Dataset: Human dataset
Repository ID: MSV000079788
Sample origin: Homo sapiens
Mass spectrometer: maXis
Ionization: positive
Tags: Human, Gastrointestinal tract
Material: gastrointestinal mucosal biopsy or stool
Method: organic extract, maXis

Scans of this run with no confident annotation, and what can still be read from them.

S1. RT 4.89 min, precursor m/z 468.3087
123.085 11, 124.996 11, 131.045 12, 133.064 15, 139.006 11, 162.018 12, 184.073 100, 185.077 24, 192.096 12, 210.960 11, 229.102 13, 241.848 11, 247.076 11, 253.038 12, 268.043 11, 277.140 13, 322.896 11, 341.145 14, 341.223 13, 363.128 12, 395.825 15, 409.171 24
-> Fragments: 341.223 C19H34O3P+, 133.064 C9H9O+. Ion formula probably C22H47NO7P+.

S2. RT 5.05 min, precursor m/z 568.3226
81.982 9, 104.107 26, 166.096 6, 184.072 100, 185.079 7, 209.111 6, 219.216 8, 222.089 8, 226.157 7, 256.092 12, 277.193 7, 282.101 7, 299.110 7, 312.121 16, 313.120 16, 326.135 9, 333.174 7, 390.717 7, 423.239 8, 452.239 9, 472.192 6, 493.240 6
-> By mass alone: 166.096 C8H12N3O+, 104.107 C5H14NO+.

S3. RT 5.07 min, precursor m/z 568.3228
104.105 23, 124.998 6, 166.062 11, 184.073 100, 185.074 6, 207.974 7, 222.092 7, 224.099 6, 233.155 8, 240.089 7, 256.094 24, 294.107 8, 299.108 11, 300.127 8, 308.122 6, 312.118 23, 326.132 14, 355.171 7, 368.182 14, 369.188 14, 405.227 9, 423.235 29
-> Tentatively the lipid PC 18:1;O2 (C26H50NO10P, [M+H]+). Estimated probability 0.55.

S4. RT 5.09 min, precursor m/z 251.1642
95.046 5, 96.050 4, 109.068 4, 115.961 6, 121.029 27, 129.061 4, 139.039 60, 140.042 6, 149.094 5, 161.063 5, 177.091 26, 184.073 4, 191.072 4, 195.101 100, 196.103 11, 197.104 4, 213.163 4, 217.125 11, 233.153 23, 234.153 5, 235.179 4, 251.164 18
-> Mass differences fit H2O to 233.153, C4H8 to 195.101. C15H23O3+; most likely C15H22O3 as [M+H]+. No structure assigned. This scan alone may not settle the call. Estimated probability 0.76.

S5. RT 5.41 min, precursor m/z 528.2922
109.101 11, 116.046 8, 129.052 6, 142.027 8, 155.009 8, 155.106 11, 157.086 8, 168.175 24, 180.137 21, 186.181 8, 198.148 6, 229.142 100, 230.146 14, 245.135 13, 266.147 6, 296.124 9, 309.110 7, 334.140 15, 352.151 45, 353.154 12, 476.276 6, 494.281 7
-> Ion formula probably C23H47NO10P+. Estimated probability 0.65.

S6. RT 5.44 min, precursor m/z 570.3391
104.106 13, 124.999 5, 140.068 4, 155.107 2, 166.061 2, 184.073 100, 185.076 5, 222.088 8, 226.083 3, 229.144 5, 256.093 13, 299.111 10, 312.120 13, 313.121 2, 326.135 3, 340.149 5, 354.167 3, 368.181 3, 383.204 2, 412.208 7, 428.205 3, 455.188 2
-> By mass alone: 104.106 C5H14NO+. Formula candidates: C31H49NNaO7+, score 0.13.

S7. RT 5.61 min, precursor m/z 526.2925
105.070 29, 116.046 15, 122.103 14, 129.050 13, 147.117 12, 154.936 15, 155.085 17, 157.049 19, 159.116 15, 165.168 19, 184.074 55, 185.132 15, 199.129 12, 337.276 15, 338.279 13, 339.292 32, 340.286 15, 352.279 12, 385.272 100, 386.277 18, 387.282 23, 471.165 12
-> Mass differences fit C2H8NO4P to 385.272. Fragments: 185.132 C14H17+, 159.116 C12H15+, 157.049 C7H9O4+, 155.085 C12H11+, 154.936 CO7P+, 105.070 C8H9+. Ion formula probably C27H45NO7P+. Class: Glycerophospholipids. Estimated probability 0.57.

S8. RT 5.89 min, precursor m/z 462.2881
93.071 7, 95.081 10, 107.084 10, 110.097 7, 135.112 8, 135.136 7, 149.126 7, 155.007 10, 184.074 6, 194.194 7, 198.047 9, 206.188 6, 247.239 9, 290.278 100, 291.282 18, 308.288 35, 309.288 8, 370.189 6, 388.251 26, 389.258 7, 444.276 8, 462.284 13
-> By mass alone: 135.112 C5H15N2O2+, 110.097 C7H12N+.

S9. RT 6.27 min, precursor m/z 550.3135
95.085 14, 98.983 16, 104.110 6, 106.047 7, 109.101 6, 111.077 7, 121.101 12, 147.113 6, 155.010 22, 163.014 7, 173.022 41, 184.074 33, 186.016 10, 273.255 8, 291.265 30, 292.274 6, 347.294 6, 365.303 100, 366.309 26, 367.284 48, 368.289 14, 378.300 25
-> Probably LPS 20:2, C26H48NO9P, as [M+H]+. Estimated probability 0.78.

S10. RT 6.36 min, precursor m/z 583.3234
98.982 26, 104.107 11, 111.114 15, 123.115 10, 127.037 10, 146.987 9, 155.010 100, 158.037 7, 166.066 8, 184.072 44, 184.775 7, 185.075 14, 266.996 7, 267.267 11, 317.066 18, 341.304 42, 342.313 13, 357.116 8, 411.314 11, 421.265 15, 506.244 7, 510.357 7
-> By mass alone: 104.107 C5H14NO+.

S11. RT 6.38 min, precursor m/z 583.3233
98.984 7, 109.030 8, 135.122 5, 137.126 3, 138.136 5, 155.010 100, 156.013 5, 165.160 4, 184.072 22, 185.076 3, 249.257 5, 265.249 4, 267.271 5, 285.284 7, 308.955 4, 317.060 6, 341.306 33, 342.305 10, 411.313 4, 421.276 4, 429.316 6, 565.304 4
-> Probably LPI 18:0, C27H53O12P, as [M+H-H2O]+. This scan alone may not settle the call. Estimated probability 0.74.

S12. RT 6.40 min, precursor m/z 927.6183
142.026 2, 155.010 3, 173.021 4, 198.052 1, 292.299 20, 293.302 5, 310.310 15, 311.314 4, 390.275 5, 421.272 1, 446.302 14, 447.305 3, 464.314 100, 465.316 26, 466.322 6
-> Ion formula probably C46H93N2O12P2+. Estimated probability 0.53.

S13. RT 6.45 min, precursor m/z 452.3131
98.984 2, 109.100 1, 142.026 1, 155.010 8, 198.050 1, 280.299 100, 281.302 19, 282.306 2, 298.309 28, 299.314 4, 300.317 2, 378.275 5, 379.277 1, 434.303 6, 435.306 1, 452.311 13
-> Tentatively the lipid LPE O-17:1 (C22H46NO6P, [M+H]+). Estimated probability 0.63.

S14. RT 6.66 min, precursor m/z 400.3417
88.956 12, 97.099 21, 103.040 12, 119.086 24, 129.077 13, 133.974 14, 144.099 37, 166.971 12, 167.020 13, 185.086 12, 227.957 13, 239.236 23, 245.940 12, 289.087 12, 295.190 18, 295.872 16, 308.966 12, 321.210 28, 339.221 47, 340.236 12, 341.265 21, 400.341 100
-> Ion formula probably C23H46NO4+. Much of the strong signal is not assigned to this ion.

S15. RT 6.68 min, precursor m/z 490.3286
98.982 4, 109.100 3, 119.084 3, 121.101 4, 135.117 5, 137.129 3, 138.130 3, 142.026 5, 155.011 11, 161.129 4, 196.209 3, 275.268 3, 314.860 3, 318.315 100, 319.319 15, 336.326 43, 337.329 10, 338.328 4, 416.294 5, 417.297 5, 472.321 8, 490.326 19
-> Assigned ions: 336.326 C22H42NO+, 318.315 C22H40N+, 155.011 C3H8O5P+, 142.026 C2H9NO4P+. C25H49NO6P+; most likely C25H48NO6P as [M+H]+. No structure assigned. Class: Glycerophospholipids. Estimated probability 0.83.
Ranked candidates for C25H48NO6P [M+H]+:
  CCC=CCC=CCC=CCCCCCCCCCCNCCOP(=O)(O)OCC(O)CO (in silico) (6%)
  CCCCCCCCC=CCCCCCCCCC#COCC(O)COP(=O)(O)OCCN (4%)
  other (90%)

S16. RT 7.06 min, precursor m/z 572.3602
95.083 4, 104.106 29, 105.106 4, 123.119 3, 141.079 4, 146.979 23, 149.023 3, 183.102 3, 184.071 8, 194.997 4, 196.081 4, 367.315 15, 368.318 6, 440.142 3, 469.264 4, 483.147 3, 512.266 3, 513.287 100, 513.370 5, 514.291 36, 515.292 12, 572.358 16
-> Mass differences fit C3H9N to 513.287. By mass alone: 104.106 C5H14NO+.

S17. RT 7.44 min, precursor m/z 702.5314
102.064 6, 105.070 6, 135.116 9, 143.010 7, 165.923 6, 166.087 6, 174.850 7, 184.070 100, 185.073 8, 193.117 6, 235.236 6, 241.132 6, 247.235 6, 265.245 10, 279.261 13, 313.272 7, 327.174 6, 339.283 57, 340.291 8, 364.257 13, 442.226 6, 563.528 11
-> By mass alone: 135.116 C10H15+, 105.070 C8H9+.

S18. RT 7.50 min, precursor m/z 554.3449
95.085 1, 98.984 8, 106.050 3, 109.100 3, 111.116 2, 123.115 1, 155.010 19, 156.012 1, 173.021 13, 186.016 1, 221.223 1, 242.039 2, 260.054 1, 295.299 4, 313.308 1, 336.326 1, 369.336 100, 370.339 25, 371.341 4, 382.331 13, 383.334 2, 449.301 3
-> Probably LPS 20:0, C26H52NO9P, as [M+H]+. Estimated probability 0.78.

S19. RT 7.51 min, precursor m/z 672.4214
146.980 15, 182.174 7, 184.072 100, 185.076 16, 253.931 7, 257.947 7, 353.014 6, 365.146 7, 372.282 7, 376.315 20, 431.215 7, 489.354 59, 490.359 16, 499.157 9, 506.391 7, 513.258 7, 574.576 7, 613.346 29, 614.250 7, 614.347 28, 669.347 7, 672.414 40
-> Mass differences fit C3H9N to 613.346. Main product ions: 613.346 C30H55NaO9P+, 376.315 C22H43NNaO2+, 146.980 C2H5NaO4P+. Ion formula probably C33H64NNaO9P+. Class: Glycerophospholipids. Estimated probability 0.76.

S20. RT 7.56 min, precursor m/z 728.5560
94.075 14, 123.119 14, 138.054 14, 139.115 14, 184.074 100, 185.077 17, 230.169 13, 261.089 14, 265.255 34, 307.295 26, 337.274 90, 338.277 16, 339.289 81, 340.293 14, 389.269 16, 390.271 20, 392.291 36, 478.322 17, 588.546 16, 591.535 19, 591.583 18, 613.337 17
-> Ion formula probably C41H79NO7P+. Class: Glycerophospholipids. Estimated probability 0.81.

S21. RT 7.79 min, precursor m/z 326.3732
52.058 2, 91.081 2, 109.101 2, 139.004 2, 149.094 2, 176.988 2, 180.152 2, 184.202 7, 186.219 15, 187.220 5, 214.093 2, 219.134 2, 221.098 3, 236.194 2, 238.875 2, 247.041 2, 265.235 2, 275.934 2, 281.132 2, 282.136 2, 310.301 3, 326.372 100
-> By mass alone: 109.101 C8H13+.

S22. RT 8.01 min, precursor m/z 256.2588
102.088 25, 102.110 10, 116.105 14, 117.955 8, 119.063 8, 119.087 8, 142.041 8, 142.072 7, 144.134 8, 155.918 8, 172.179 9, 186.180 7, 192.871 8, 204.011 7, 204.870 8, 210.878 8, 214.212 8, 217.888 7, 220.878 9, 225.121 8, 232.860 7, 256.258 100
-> Mass differences fit C3H6 to 214.212.
